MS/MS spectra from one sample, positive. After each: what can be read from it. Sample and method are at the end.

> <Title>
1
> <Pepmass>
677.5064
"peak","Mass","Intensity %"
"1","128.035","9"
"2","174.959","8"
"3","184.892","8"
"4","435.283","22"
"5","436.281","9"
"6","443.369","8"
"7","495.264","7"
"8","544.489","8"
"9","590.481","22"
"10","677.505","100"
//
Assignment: Composition C37H70N2NaO7+; not identified further. A better scan would help confirm this. Retention time: 10.0 min.

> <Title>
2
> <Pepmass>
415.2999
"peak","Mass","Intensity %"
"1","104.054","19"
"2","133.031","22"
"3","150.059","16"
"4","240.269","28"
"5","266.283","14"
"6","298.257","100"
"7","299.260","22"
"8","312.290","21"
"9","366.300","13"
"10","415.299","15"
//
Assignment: Composition C22H43N2O3S+; not identified further. A better scan would help confirm this. Retention time: 8.0 min.

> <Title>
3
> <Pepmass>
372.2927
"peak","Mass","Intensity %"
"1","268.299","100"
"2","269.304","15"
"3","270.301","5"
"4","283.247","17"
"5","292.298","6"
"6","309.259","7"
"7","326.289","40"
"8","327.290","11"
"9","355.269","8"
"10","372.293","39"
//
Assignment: Ion formula probably C21H42NO2S+. A better scan would help confirm this. Retention time: 8.1 min.
Peak formulas, by exact mass: 372.293 C21H42NO2S+ precursor; 268.299 C18H38N+
Chance of each structure for C21H41NO2S [M+H]+: 2-(octadec-9-enylamino)-3-sulfanylpropanoic acid, CCCCCCCCC=CCCCCCCCCNC(CS)C(=O)O: 0.15; something else: 0.85

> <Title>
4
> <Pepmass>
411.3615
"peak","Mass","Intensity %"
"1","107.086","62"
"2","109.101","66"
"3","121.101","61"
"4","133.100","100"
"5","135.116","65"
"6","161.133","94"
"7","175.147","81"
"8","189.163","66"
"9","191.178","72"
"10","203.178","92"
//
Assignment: C29H47O+; most likely C29H46O as [M+H]+. No structure assigned. Class: Prenol lipids. Retention time: 8.1 min.
Peak formulas, by exact mass: 189.163 C14H21+; 175.147 C13H19+; 161.133 C12H17+; 135.116 C10H15+; 133.100 C10H13+; 121.101 C9H13+; 109.101 C8H13+; 107.086 C8H11+
Chance of each structure for C29H46O [M+H]+: CC1(C)CCC2CCC3(C)C(=CCC4C5(C)CCC(=O)C(C)(C)C5CCC43C)C2C1: 0.29; CC1CCC2(C)CCC3(C)C(=CCC4C5(C)CCC(=O)C(C)C5CCC43C)C2C1C: 0.03; something else: 0.68

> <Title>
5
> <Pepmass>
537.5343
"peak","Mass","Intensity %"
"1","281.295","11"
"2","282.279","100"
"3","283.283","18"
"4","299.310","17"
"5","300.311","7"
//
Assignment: C34H69N2O2+; most likely C34H68N2O2 as [M+H]+. No structure assigned. A better scan would help confirm this. Retention time: 11.2 min.
Peak formulas, by exact mass: 282.279 C18H36NO+; 281.295 C18H37N2+
Chance of each structure for C34H68N2O2 [M+H]+: N-[2-(hexadecanoylamino)ethyl]hexadecanamide, CCCCCCCCCCCCCCCC(=O)NCCNC(=O)CCCCCCCCCCCCCCC: 0.45; something else: 0.55

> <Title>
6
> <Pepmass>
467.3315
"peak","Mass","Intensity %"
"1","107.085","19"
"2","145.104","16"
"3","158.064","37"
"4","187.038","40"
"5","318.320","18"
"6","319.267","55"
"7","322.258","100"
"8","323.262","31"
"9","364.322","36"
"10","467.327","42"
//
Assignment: By mass alone: 107.085 C8H11+. Retention time: 8.2 min.

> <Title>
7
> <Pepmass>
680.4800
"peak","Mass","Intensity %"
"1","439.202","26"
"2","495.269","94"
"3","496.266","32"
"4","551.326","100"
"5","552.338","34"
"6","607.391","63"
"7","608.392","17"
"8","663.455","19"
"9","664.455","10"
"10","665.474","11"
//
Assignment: Likely Tris(2,4-di-tert-butylphenyl)phosphate, CC(C)(C)c1ccc(OP(=O)(Oc2ccc(C(C)(C)C)cc2C(C)(C)C)Oc2ccc(C(C)(C)C)cc2C(C)(C)C)c(C(C)(C)C)c1 (C42H63O4P, [M+NH4]+). Retention time: 10.8 min.
Peak formulas, by exact mass: 663.455 C42H64O4P+; 607.391 C38H56O4P+; 551.326 C34H48O4P+; 439.202 C26H32O4P+
Chance of each structure for C42H63O4P [M+NH4]+: Tris(2,4-di-tert-butylphenyl)phosphate, CC(C)(C)c1ccc(OP(=O)(Oc2ccc(C(C)(C)C)cc2C(C)(C)C)Oc2ccc(C(C)(C)C)cc2C(C)(C)C)c(C(C)(C)C)c1: 0.79; something else: 0.21

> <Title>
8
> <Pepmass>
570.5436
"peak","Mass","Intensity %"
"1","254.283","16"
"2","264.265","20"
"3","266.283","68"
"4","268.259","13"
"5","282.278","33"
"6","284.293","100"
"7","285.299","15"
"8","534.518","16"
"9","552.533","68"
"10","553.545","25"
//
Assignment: Ion formula probably C35H72NO4+. Retention time: 10.3 min.

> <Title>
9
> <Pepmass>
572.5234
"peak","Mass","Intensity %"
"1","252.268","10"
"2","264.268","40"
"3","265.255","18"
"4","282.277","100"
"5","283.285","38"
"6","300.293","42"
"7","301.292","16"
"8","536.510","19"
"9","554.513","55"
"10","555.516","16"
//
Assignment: Ion formula probably C34H70NO5+. The call may need more than this one scan. Retention time: 9.8 min.

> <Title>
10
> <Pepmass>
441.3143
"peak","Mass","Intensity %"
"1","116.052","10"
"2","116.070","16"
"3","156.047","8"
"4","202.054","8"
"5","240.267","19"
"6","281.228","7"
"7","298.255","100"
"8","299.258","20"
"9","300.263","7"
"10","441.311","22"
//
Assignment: Ranked ion formulas (unconfirmed): C24H45N2O3S+, score 0.66. If right, neutral C24H44N2O3S, [M+H]+. If C24H45N2O3S+: assigned ions: 298.255 C18H36NS+, 202.054 C8H12NO3S+, 156.047 C7H10NOS+, 116.070 C5H10NO2+, 116.052 C5H10NS+. Retention time: 8.0 min.

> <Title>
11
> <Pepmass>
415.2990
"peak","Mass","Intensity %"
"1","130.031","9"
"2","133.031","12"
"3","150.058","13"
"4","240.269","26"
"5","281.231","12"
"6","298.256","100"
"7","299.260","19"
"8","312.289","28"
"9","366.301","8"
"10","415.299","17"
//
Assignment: C22H43N2O3S+; most likely C22H42N2O3S as [M+H]+. No structure assigned. Class: Carboxylic acids and derivatives. A better scan would help confirm this. Retention time: 8.0 min.
Peak formulas, by exact mass: 415.299 C22H43N2O3S+ precursor; 312.289 C19H38NO2+; 298.256 C18H36NS+; 240.269 C16H34N+; 150.058 C5H12NO2S+; 133.031 C5H9O2S+; 130.031 C5H8NOS+
Chance of each structure for C22H42N2O3S [M+H]+: CCCCCCCCCCCCCCCC1NC(C(=O)NC(C)C(=O)O)CS1 (in silico): 0.14; something else: 0.86

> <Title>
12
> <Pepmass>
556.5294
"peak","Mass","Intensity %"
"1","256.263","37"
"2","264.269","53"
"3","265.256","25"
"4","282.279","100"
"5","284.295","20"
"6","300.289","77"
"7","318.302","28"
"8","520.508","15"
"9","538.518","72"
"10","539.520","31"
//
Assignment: Likely the lipid Cer 34:0;O3 (C34H69NO4, [M+H]+). Retention time: 10.1 min.
Peak formulas, by exact mass: 538.518 C34H68NO3+; 520.508 C34H66NO2+; 300.289 C18H38NO2+; 284.295 C18H38NO+; 282.279 C18H36NO+; 264.269 C18H34N+; 256.263 C16H34NO+

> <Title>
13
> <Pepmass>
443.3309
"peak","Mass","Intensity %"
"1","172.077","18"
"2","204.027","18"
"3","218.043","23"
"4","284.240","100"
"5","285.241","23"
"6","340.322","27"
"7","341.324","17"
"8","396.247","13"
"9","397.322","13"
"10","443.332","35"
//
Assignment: Ion formula probably C24H47N2O3S+. A better scan would help confirm this. Retention time: 8.3 min.

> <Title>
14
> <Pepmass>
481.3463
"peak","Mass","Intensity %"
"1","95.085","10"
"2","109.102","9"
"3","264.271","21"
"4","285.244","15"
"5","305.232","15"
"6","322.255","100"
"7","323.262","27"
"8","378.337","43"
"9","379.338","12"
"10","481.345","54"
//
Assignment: Ranked ion formulas (unconfirmed): C27H49N2O3S+, score 0.21. By mass alone: 95.085 C7H11+. Retention time: 8.4 min.

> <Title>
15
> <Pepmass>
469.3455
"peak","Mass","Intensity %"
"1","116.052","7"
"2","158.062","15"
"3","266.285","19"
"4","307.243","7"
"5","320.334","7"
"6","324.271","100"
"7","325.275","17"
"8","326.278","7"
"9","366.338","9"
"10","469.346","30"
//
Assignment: C26H49N2O3S+; most likely C26H48N2O3S as [M+H]+. No structure assigned. Class: Carboxylic acids and derivatives. Retention time: 8.6 min.
Peak formulas, by exact mass: 469.346 C26H49N2O3S+ precursor; 324.271 C20H38NS+; 158.062 C7H12NOS+; 116.052 C5H10NS+
Chance of each structure for C26H48N2O3S [M+H]+: CCCCCC=CCC=CCCCCCCCCNC(CS)C(=O)NC(C(=O)O)C(C)C (in silico): 0.11; CC(C)C(NC(=O)C1CSC2(CCCCCCCCCCCCCCCCC2)N1)C(=O)O (in silico): 0.05; something else: 0.84

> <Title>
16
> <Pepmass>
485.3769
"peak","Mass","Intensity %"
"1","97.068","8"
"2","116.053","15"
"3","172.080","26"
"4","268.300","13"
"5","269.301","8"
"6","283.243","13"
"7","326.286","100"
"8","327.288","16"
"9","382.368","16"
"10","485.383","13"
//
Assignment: C27H53N2O3S+; most likely C27H52N2O3S as [M+H]+. No structure assigned. Retention time: 9.1 min.

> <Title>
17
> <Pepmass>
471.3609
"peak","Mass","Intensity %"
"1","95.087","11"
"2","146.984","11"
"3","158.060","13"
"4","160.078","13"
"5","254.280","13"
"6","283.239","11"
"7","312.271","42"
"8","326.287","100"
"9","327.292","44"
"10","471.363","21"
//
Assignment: Ranked ion formulas (unconfirmed): C26H51N2O3S+, score 0.17. Retention time: 8.9 min.

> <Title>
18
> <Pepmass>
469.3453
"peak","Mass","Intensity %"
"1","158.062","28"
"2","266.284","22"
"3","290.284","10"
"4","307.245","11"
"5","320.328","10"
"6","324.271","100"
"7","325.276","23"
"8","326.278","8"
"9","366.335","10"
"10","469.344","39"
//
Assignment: C26H49N2O3S+; most likely C26H48N2O3S as [M+H]+. No structure assigned. Class: Carboxylic acids and derivatives. Retention time: 8.5 min.
Peak formulas, by exact mass: 469.344 C26H49N2O3S+ precursor; 366.335 C23H44NO2+; 324.271 C20H38NS+; 307.245 C20H35S+; 290.284 C20H36N+; 266.284 C18H36N+
Chance of each structure for C26H48N2O3S [M+H]+: CCCCCC=CCC=CCCCCCCCCNC(CS)C(=O)NC(C(=O)O)C(C)C (in silico): 0.11; CC(C)C(NC(=O)C1CSC2(CCCCCCCCCCCCCCCCC2)N1)C(=O)O (in silico): 0.05; something else: 0.84

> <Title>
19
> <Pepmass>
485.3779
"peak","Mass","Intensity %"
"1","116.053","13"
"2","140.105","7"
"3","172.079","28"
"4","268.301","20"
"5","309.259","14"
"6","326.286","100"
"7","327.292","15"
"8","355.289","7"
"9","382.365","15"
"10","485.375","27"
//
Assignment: C27H53N2O3S+; most likely C27H52N2O3S as [M+H]+. No structure assigned. Retention time: 9.1 min.

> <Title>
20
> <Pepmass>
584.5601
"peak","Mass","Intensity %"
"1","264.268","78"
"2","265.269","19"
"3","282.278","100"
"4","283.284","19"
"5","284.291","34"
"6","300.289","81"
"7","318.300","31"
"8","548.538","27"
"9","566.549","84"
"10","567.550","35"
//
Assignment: C36H74NO4+; most likely C36H73NO4 as [M+H]+. No structure assigned. Retention time: 10.7 min.
Peak formulas, by exact mass: 566.549 C36H72NO3+; 548.538 C36H70NO2+; 318.300 C18H40NO3+; 300.289 C18H38NO2+; 282.278 C18H36NO+; 264.268 C18H34N+

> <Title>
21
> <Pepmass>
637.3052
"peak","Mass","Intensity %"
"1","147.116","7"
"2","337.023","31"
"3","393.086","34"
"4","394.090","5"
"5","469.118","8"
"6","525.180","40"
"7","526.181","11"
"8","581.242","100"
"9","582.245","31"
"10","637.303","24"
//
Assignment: Ion formula probably C33H51O8P2+. Retention time: 8.1 min.
Peak formulas, by exact mass: 637.303 C33H51O8P2+ precursor; 581.242 C29H43O8P2+; 525.180 C25H35O8P2+; 469.118 C21H27O8P2+; 393.086 C15H23O8P2+; 337.023 C11H15O8P2+; 147.116 C11H15+
Chance of each structure for C33H50O8P2 [M+H]+: CC(C)(C)c1ccc(OP2(=O)OCC3(CO2)COP(=O)(Oc2ccc(C(C)(C)C)cc2C(C)(C)C)OC3)c(C(C)(C)C)c1: 0.47; something else: 0.53

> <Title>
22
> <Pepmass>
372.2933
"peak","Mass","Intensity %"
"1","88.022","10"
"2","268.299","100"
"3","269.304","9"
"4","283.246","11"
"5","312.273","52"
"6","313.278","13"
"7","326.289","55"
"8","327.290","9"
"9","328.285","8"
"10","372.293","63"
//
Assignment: Ion formula probably C21H42NO2S+. A better scan would help confirm this. Retention time: 8.0 min.
Peak formulas, by exact mass: 372.293 C21H42NO2S+ precursor; 283.246 C18H35S+; 268.299 C18H38N+; 88.022 C3H6NS+
Chance of each structure for C21H41NO2S [M+H]+: 2-(octadec-9-enylamino)-3-sulfanylpropanoic acid, CCCCCCCCC=CCCCCCCCCNC(CS)C(=O)O: 0.15; something else: 0.85

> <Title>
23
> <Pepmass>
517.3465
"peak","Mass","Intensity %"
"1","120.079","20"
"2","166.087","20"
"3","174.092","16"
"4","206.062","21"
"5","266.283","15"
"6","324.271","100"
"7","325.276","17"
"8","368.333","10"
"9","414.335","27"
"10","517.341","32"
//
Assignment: C30H49N2O3S+; most likely C30H48N2O3S as [M+H]+. No structure assigned. Class: Carboxylic acids and derivatives. A better scan would help confirm this. Retention time: 8.8 min.
Peak formulas, by exact mass: 517.341 C30H49N2O3S+ precursor; 414.335 C27H44NO2+; 324.271 C20H38NS+; 266.283 C18H36N+; 206.062 C11H12NOS+; 174.092 C11H12NO+; 166.087 C9H12NO2+
Chance of each structure for C30H48N2O3S [M+H]+: CCCCCC=CCC=CCCCCCCCCNC(CS)C(=O)NC(Cc1ccccc1)C(=O)O (in silico): 0.13; O=C(O)C(Cc1ccccc1)NC(=O)C1CSC2(CCCCCCCCCCCCCCCCC2)N1 (in silico): 0.04; something else: 0.83

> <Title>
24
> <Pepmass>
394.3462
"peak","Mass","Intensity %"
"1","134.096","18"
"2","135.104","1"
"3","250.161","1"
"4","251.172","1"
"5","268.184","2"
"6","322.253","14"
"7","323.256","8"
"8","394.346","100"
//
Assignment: Tentatively DODPA, CC(C)(C)CC(C)(C)c1ccc(Nc2ccc(C(C)(C)CC(C)(C)C)cc2)cc1 (C28H43N, [M+H]+). Class: Benzene and substituted derivatives. Retention time: 9.7 min.
Peak formulas, by exact mass: 394.346 C28H44N+ precursor; 322.253 C23H32N+; 134.096 C9H12N+
Chance of each structure for C28H43N [M+H]+: DODPA, CC(C)(C)CC(C)(C)c1ccc(Nc2ccc(C(C)(C)CC(C)(C)C)cc2)cc1: 0.70; CCCCCC(C)(C)c1ccc(Nc2ccc(C(C)(C)CCCCC)cc2)cc1: 0.12; CCC(C)(C)C(C)(C)c1ccc(Nc2ccc(C(C)(C)C(C)(C)CC)cc2)cc1: 0.04; something else: 0.14

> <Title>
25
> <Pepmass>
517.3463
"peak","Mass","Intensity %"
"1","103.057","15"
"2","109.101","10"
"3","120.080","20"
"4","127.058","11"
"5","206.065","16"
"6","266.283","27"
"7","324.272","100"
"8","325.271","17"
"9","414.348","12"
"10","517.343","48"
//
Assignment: C30H49N2O3S+; most likely C30H48N2O3S as [M+H]+. No structure assigned. A better scan would help confirm this. Retention time: 8.7 min.
Peak formulas, by exact mass: 517.343 C30H49N2O3S+ precursor; 414.348 C28H46O2+•; 324.272 C20H38NS+; 127.058 C7H11S+; 120.080 C8H10N+; 109.101 C8H13+; 103.057 C5H11S+
Chance of each structure for C30H48N2O3S [M+H]+: CCCCCC=CCC=CCCCCCCCCNC(CS)C(=O)NC(Cc1ccccc1)C(=O)O (in silico): 0.13; O=C(O)C(Cc1ccccc1)NC(=O)C1CSC2(CCCCCCCCCCCCCCCCC2)N1 (in silico): 0.04; something else: 0.83

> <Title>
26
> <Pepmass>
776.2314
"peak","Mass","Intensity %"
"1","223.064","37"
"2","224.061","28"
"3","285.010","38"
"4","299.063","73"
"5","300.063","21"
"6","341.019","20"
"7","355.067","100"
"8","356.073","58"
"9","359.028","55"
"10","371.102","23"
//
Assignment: Reads as siloxane background ion. Retention time: 9.7 min.

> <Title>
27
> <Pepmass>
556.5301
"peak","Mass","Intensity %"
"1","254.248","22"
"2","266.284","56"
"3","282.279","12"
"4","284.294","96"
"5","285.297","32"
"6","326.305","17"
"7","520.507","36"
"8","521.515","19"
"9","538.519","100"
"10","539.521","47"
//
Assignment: Likely the lipid Cer 34:0;O3 (C34H69NO4, [M+H]+). Retention time: 10.1 min.
Peak formulas, by exact mass: 538.519 C34H68NO3+; 520.507 C34H66NO2+; 326.305 C20H40NO2+; 284.294 C18H38NO+; 282.279 C18H36NO+; 266.284 C18H36N+; 254.248 C16H32NO+

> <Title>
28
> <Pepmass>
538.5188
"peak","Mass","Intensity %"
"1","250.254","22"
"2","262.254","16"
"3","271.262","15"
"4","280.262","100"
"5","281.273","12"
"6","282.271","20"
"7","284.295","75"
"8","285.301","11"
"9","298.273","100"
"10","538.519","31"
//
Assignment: Composition C34H68NO3+; not identified further. A better scan would help confirm this. Retention time: 9.2 min.
Peak formulas, by exact mass: 538.519 C34H68NO3+ precursor; 298.273 C18H36NO2+; 284.295 C18H38NO+; 280.262 C18H34NO+; 271.262 C17H35O2+

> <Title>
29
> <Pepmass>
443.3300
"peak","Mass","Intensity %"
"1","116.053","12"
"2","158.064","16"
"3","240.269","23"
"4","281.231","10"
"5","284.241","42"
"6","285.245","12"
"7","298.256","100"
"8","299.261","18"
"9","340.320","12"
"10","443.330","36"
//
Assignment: C24H47N2O3S+; most likely C24H46N2O3S as [M+H]+. No structure assigned. Class: Carboxylic acids and derivatives. A better scan would help confirm this. Retention time: 8.3 min.
Peak formulas, by exact mass: 443.330 C24H47N2O3S+ precursor; 340.320 C21H42NO2+; 298.256 C18H36NS+; 284.241 C17H34NS+; 240.269 C16H34N+; 158.064 C7H12NOS+; 116.053 C5H10NS+
Chance of each structure for C24H46N2O3S [M+H]+: CCCCCCCCCCCCCCCC1NC(C(=O)NC(C(=O)O)C(C)C)CS1 (in silico): 0.15; CCCCCCCCC=CCCCCCCNC(CS)C(=O)NC(C(=O)O)C(C)C (in silico): 0.05; something else: 0.80

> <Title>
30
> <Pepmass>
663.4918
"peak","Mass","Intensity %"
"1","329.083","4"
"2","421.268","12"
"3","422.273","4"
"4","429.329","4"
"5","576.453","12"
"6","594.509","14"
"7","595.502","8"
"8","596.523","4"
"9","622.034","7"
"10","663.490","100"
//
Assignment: [M+Na]+ of C36H68N2O7; a weak lead is Topostin D (D640), CCCCCCCCCCCCCC(CC(=O)NCC(=O)NC(CO)C(=O)O)OC(=O)CCCCCCCCCCCC(C)C or something close to it. A better scan would help confirm this. Retention time: 9.8 min.
Peak formulas, by exact mass: 663.490 C36H68N2NaO7+ precursor; 594.509 C36H68NO5+; 429.329 C21H46N2NaO5+; 421.268 C21H38N2NaO5+
Chance of each structure for C36H68N2O7 [M+Na]+: CC(C)CCCCCCCCCCCC(=O)OC(CCCCCCCCCCC(C)C)CC(=O)NCC(=O)NC(CO)C(=O)O: 0.28; NAGlySer 15:0/16:0, CCCCCCCCCCCCCCC(=O)OC(CCCCCCCC)CCCCCCC(=O)NCC(=O)NC(CO)C(=O)O: 0.13; Topostin D (D640), CCCCCCCCCCCCCC(CC(=O)NCC(=O)NC(CO)C(=O)O)OC(=O)CCCCCCCCCCCC(C)C: 0.10; something else: 0.49

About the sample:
Organism: Mus musculus
Acquired on: impact
Method: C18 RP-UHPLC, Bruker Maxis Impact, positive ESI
Health: healthy
Material: caecum tissue
Extract: methanol-water (1:1)
Data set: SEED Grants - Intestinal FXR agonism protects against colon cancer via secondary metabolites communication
Keywords: SEED Grants, Mouse, GNPS, Metabolomics
